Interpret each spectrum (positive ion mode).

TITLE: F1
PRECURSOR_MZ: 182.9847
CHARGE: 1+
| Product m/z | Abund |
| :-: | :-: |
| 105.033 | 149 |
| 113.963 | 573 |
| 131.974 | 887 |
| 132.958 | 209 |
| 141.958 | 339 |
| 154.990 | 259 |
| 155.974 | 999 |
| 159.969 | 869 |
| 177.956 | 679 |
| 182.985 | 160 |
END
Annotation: Reads as inorganic or metal-containing ion. Confidence 0.80. Retention time: 892 s.

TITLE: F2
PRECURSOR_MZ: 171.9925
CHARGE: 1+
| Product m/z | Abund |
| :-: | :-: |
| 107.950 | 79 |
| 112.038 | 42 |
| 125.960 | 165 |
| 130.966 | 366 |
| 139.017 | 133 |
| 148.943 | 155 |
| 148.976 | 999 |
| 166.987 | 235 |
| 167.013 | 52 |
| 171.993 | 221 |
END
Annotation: Reads as inorganic or metal-containing ion. Confidence 0.80. Retention time: 892 s.

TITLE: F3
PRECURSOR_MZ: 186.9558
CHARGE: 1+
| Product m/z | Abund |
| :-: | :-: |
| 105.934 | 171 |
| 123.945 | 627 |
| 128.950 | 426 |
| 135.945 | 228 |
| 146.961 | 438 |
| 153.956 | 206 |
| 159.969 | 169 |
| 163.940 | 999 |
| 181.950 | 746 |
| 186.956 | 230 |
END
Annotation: Reads as inorganic or metal-containing ion. Confidence 0.80. Retention time: 899 s.

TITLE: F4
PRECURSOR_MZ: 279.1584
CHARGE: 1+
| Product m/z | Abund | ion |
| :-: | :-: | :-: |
| 103.969 | 200 |  |
| 149.023 | 999 | C8H5O3+ |
| 191.105 | 235 | C12H15O2+ (loss of C4H8O2) |
| 201.126 | 207 | C14H17O+ (loss of C2H6O3) |
| 205.084 | 265 |  |
| 219.100 | 241 | C13H15O3+ (loss of C3H8O) |
| 233.117 | 250 | C14H17O3+ (loss of C2H6O) |
| 261.109 | 215 |  |
| 261.147 | 180 | C16H21O3+ (loss of H2O) |
| 279.160 | 424 | C16H23O4+ (precursor) |
END
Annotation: Likely formula C16H22O4 ([M+H]+, ion C16H23O4+). Likely class: Benzene and substituted derivatives. Confidence 0.81. Retention time: 901 s.
Ranked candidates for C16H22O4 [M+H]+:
- Dibutyl phthalate, CCCCOC(=O)c1ccccc1C(=O)OCCCC 44%
- Butyl isobutyl phthalate, CCCCOC(=O)c1ccccc1C(=O)OCC(C)C 5%
- Octyl hydrogen phthalate, CCCCCCCCOC(=O)c1ccccc1C(=O)O 4%
- Diisobutyl phthalate, CC(C)COC(=O)c1ccccc1C(=O)OCC(C)C 4%
- something else 43%

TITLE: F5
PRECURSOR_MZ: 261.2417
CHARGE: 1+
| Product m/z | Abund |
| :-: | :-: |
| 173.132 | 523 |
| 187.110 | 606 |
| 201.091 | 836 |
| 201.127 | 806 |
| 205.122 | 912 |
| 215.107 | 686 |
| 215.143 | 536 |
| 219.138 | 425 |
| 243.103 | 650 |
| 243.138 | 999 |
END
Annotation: Best ion formula, uncertain: C15H33O3+. The call may need more than this one scan. Retention time: 902 s.

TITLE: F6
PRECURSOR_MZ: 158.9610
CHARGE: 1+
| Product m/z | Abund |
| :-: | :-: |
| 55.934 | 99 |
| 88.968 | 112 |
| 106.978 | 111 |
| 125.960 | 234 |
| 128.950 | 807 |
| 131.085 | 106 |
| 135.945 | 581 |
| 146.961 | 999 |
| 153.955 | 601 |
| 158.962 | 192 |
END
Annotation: Reads as inorganic or metal-containing ion. Confidence 0.80. Retention time: 906 s.

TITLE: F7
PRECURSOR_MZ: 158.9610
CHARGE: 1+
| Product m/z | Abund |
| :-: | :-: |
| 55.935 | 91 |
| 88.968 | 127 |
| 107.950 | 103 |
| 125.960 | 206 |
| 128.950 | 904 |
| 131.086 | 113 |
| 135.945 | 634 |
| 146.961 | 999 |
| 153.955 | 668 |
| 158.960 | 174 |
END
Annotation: Reads as inorganic or metal-containing ion. Confidence 0.80. Retention time: 907 s.

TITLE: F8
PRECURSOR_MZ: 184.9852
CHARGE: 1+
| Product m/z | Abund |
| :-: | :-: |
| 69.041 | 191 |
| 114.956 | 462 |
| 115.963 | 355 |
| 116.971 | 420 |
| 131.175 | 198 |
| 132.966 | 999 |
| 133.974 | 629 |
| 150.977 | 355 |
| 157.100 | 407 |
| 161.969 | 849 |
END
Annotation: Reads as inorganic or metal-containing ion. Confidence 0.80. Retention time: 925 s.

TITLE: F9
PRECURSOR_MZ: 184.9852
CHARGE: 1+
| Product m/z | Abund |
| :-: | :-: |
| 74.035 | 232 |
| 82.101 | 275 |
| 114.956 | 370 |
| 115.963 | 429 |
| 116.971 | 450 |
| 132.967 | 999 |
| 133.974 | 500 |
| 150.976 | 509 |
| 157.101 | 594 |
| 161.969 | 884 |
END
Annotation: Reads as inorganic or metal-containing ion. Confidence 0.80. Retention time: 937 s.

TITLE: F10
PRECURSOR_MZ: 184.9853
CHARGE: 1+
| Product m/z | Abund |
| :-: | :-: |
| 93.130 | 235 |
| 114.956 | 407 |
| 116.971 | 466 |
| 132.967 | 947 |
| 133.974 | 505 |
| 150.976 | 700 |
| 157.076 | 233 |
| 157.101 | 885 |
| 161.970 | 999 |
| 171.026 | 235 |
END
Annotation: Reads as inorganic or metal-containing ion. Confidence 0.80. Retention time: 939 s.

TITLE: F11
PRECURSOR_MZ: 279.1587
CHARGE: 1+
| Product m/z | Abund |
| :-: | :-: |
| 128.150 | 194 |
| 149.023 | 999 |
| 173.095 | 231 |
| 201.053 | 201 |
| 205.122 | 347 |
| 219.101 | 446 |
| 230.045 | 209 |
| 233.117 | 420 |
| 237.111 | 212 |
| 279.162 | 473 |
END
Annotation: Composition C16H23O4+; not identified further. Retention time: 948 s.

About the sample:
Source given for the study: environmental samples
MS platform: Q Exactive
Material: deep seawater dissolved organic matter
Setting: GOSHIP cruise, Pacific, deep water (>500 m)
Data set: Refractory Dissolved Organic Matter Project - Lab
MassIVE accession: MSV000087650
